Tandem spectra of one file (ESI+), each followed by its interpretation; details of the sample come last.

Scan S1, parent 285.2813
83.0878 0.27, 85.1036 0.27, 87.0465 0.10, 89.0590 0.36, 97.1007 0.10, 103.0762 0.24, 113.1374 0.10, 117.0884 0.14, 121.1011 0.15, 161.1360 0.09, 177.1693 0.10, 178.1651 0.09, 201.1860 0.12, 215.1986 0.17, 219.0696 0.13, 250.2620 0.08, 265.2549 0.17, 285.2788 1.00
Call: Low-mass fragments fit 103.0762 C5H11O2+. Observed at 7.3 min.

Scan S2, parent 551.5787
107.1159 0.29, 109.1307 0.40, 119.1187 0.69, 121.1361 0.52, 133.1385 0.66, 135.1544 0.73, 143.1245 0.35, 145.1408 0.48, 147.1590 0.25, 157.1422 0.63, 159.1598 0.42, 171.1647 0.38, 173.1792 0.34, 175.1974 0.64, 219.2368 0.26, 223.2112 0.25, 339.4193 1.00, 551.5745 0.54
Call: Low-mass fragments fit 159.1598 C7H19N4+, 119.1187 C5H15N2O+. Observed at 7.6 min.

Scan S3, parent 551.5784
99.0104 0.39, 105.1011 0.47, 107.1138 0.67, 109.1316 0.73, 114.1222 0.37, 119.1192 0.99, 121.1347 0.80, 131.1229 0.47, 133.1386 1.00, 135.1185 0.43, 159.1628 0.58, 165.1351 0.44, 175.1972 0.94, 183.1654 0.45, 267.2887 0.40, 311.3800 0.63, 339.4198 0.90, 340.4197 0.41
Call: Low-mass fragments fit 105.1011 C4H13N2O+. Observed at 7.7 min.

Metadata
Species: Homo sapiens
Mass spectrometer: maXis
Extract: 90% ethanol
Material: feces (swab extract)
Method: RP C18 LC-MS/MS positive, maXis qTOF
Dataset: AMG 500 antibiotics 09222016
